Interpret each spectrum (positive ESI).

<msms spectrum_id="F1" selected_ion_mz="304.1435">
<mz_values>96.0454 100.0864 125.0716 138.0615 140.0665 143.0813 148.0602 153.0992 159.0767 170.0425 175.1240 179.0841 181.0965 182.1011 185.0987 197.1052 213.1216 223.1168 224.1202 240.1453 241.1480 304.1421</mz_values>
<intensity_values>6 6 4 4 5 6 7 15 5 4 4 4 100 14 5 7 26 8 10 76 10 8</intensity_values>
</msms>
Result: Low-mass fragments fit 143.0813 C6H11N2O2+, 100.0864 C4H10N3+. Observed at 1.0 min.

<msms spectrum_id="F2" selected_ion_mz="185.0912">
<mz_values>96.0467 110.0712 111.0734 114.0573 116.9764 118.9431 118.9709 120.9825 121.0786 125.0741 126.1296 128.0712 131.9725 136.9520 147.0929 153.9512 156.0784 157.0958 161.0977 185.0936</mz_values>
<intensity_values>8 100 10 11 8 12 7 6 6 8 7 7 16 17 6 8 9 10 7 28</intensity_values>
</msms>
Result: Ion formula probably C8H13N2O3+. This scan alone may not settle the call. Observed at 1.8 min.

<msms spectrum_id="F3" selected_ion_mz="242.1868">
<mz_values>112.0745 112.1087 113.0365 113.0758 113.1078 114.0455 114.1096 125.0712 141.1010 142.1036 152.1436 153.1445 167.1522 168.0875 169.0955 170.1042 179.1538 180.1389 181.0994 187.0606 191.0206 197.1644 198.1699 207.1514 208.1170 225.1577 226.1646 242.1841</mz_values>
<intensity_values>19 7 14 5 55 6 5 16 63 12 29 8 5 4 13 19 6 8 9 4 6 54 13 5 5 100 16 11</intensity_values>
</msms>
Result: Composition C12H24N3O2+; not identified further. This scan alone may not settle the call. Observed at 2.5 min.

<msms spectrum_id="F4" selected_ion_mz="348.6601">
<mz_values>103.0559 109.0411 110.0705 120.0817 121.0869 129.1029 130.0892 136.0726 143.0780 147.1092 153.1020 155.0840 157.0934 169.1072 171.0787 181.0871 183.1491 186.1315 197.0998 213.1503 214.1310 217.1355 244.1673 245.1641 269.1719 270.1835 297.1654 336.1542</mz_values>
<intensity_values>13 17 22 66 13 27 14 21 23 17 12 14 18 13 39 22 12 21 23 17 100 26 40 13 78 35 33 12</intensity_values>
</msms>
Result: Low-mass fragments fit 129.1029 C6H13N2O+, 110.0705 C5H8N3+. Possible markers: 110.0705 (histidine immonium). Observed at 3.6 min.

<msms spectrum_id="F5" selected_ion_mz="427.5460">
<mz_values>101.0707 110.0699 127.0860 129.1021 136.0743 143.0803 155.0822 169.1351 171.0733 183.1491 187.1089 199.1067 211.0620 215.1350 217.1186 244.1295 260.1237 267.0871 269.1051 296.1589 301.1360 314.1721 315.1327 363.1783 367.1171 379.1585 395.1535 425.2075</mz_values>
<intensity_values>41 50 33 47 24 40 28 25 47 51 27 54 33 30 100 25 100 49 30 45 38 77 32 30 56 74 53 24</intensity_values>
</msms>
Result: Low-mass fragments fit 129.1021 C6H13N2O+, 101.0707 C4H9N2O+. Observed at 3.7 min.

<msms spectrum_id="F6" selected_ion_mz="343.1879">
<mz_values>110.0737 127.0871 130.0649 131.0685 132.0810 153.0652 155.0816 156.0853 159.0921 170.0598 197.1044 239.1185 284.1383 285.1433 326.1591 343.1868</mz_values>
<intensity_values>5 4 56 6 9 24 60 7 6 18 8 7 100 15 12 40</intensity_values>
<assignment>"" "C6H11N2O+" "C9H8N+" "" "C9H10N+" "C7H9N2O2+ (loss of C10H14N4)" "C7H11N2O2+ (loss of C10H12N4)" "" "C10H11N2+ (loss of C7H12N4O2)" "C11H8NO+ (loss of C6H15N5O)" "" "C15H15N2O+ (loss of C2H8N4O)" "C16H18N3O2+ (loss of CH5N3)" "" "" "C17H23N6O2+ precursor"</assignment>
</msms>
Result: Tentatively NC(N)=NCCCC1NC(=O)C(Cc2c[nH]c3ccccc23)NC1=O or a related isomer (C17H22N6O2, [M+H]+). Class: Indoles and derivatives. (p = 0.53). Observed at 3.7 min.
Possible structures for C17H22N6O2 [M+H]+ (probability): NC(N)=NCCCC1NC(=O)C(Cc2c[nH]c3ccccc23)NC1=O: 53%; other: 47%

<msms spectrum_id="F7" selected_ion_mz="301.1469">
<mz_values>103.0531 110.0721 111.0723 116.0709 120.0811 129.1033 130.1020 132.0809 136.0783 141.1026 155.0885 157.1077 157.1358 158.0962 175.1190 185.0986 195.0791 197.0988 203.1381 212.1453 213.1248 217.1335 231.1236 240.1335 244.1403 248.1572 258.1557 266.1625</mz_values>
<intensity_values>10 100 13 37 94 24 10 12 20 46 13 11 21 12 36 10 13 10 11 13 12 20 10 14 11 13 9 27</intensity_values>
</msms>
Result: Precursor loses C6H10O4 to 155.0885. Low-mass fragments fit 158.0962 C11H12N+, 157.1077 C6H13N4O+, 141.1026 C7H13N2O+, 132.0809 C9H10N+, 120.0811 C8H10N+, 116.0709 C5H10NO2+. Possible markers: 120.0811 (phenylalanine immonium). Observed at 3.8 min.

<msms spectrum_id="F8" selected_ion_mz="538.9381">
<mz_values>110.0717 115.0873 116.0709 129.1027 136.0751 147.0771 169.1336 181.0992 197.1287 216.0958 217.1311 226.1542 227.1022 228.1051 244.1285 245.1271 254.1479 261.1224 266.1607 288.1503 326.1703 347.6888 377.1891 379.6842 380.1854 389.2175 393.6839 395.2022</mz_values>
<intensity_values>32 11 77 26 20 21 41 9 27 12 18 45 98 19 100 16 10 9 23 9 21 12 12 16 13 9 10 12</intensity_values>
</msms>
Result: Low-mass fragments fit 169.1336 C9H17N2O+, 129.1027 C6H13N2O+, 116.0709 C5H10NO2+, 115.0873 C5H11N2O+. Observed at 4.1 min.

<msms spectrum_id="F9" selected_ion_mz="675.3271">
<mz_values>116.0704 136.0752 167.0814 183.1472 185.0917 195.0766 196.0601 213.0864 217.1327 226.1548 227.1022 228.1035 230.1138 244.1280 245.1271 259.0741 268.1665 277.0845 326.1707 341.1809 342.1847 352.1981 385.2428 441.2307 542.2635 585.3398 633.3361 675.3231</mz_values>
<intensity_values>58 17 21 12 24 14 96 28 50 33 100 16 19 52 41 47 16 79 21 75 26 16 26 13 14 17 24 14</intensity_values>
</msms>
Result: Low-mass fragments fit 167.0814 C8H11N2O2+, 116.0704 C5H10NO2+. Observed at 4.4 min.

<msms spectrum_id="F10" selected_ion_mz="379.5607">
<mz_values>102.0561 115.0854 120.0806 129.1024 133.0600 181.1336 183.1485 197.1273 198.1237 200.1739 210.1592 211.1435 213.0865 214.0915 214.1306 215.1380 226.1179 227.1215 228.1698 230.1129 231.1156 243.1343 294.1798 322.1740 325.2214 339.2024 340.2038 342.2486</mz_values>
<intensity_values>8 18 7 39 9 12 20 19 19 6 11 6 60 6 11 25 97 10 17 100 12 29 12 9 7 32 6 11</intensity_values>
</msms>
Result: Low-mass fragments fit 129.1024 C6H13N2O+, 120.0806 C8H10N+. Observed at 4.4 min.

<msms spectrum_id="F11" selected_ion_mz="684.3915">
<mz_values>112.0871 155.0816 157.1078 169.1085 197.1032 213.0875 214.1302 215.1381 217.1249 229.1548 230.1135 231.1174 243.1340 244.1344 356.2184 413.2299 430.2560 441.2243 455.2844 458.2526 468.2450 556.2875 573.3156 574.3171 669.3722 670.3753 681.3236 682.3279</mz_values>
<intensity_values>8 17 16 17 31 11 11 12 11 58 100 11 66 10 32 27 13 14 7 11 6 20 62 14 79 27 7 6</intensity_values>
<assignment>"C5H10N3+" "C7H11N2O2+" "C6H13N4O+" "C7H13N4O+" "C8H13N4O2+" "" "C8H16N5O2+" "C10H19N2O3+" "" "C11H21N2O3+" "" "" "" "" "" "" "" "C21H33N2O8+" "" "C26H36NO6+" "C21H34N5O7+" "C26H42N3O10+ (loss of C5H12N4)" "C29H43N5O7+•" "" "" "" "" ""</assignment>
</msms>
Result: Likely formula C31H53N7O10 ([M+H]+, ion C31H54N7O10+). Class: Carboxylic acids and derivatives. This scan alone may not settle the call. (p = 0.87). Observed at 4.4 min.

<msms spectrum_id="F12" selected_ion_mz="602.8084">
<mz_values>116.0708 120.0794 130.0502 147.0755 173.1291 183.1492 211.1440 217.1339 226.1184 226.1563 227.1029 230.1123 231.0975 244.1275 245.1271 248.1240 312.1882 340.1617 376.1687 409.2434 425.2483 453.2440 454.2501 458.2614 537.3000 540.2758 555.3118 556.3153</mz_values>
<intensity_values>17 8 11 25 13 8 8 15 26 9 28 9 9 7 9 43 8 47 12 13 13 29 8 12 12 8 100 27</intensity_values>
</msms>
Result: Low-mass fragments fit 147.0755 C5H11N2O3+, 130.0502 C5H8NO3+, 116.0708 C5H10NO2+. Observed at 4.5 min.

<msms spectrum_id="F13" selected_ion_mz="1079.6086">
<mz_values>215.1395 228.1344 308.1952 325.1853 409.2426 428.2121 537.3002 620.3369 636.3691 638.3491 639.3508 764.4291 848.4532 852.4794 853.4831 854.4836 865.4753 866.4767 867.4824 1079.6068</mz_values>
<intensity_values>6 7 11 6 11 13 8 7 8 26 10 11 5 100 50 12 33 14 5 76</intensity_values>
<assignment>"C10H19N2O3+" "C10H18N3O3+" "" "" "" "" "" "" "" "" "" "" "" "" "" "" "" "" "" "C49H83N12O15+ precursor"</assignment>
</msms>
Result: Tentatively CCC(C)C(NC(=O)C(N)CC(N)=O)C(=O)N1CCCC1C(=O)N1CCCC1C(=O)NC(CC(C)C)C(=O)NC(C(=O)NC(CCC(N)=O)C(=O)NC(C(=O)N1CCCC1C(=O)NC(C(=O)O)C(C)C)C(C)O)C(C)O or a related isomer (C49H82N12O15, [M+H]+). Class: Polypeptides. (p = 0.51). Observed at 4.6 min.
Possible structures for C49H82N12O15 [M+H]+ (probability): CCC(C)C(NC(=O)C(N)CC(N)=O)C(=O)N1CCCC1C(=O)N1CCCC1C(=O)NC(CC(C)C)C(=O)NC(C(=O)NC(CCC(N)=O)C(=O)NC(C(=O)N1CCCC1C(=O)NC(C(=O)O)C(C)C)C(C)O)C(C)O: 34%; CC(C)CC(NC(=O)C1CCCN1C(=O)C1CCCN1C(=O)C(CC(C)C)NC(=O)C(N)CC(N)=O)C(=O)NC(C(=O)NC(CCC(N)=O)C(=O)NC(C(=O)N1CCCC1C(=O)NC(C(=O)O)C(C)C)C(C)O)C(C)O (in silico): 3%; other: 63%

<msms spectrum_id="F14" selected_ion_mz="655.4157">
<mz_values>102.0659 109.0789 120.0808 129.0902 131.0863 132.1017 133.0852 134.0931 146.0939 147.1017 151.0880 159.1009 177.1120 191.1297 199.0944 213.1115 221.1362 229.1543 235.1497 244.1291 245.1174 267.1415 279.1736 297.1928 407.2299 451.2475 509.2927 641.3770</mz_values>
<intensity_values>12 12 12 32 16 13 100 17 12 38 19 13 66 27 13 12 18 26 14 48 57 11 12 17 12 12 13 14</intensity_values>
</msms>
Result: Low-mass fragments fit 147.1017 C7H15O3+, 132.1017 C6H14NO2+, 120.0808 C8H10N+, 102.0659 C3H8N3O+. Observed at 6.8 min.

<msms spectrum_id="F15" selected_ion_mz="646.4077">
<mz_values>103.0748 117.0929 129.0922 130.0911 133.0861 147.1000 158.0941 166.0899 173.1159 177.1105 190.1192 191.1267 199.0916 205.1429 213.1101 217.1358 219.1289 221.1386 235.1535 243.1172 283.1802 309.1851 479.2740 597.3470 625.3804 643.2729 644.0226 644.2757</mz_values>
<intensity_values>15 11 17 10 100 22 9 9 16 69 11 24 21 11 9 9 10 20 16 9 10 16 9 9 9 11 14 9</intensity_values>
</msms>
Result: Low-mass fragments fit 133.0861 C6H13O3+. Possible markers: 133.0861 (polyethylene glycol unit). Observed at 6.9 min.

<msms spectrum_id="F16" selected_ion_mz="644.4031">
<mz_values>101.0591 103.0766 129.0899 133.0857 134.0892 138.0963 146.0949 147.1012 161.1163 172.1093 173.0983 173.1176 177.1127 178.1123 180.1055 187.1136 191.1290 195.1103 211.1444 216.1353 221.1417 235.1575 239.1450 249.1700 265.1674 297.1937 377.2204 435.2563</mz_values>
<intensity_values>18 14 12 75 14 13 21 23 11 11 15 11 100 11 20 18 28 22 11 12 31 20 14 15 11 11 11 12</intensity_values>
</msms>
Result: Low-mass fragments fit 173.1176 C9H17O3+. Observed at 7.1 min.

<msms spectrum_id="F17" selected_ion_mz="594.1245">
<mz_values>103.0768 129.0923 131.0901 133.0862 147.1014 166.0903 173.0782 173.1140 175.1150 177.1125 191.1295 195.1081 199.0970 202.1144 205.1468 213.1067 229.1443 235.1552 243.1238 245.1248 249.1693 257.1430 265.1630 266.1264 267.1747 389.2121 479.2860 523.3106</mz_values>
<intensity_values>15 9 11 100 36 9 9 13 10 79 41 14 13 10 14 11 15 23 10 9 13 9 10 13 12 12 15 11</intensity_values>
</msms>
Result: Low-mass fragments fit 133.0862 C6H13O3+. Possible markers: 133.0862 (polyethylene glycol unit). Observed at 7.2 min.

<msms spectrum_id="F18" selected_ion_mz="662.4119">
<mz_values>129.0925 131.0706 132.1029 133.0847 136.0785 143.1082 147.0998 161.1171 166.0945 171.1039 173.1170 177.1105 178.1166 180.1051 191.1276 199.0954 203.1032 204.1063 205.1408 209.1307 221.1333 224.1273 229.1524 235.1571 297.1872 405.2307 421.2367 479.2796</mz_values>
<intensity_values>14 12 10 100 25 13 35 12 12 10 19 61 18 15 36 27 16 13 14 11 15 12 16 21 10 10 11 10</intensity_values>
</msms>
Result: Low-mass fragments fit 161.1171 C8H17O3+, 131.0706 C6H11O3+. Observed at 7.3 min.

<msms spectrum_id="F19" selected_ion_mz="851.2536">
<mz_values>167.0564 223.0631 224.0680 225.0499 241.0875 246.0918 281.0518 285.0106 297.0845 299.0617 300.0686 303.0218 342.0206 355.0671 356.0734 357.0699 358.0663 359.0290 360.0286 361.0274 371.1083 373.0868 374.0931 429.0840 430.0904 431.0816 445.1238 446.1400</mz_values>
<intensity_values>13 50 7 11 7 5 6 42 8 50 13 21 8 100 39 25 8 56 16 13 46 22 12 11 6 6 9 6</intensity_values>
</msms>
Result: Likely siloxane background ion. (p = 0.95). Observed at 11.7 min.

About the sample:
Organism or sample type: Staphylococcus aureus
Mass spectrometer: maXis
Study design: Monocultures and cocultures of the skin bacteria Cutibacterium acnes and Staphylococcus aureus were grown anaerobically in BHI medium with XAD16 resin. The study asks how coculture changes the secreted metabolite profile compared with monocultures and medium controls.
Setting: anaerobic
Method: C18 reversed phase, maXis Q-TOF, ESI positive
Extract: methanol-water (4:1)
Strain: JE2
Treatment: monoculture
Medium: BHI with XAD16
Material: culture XAD16 extract
Study: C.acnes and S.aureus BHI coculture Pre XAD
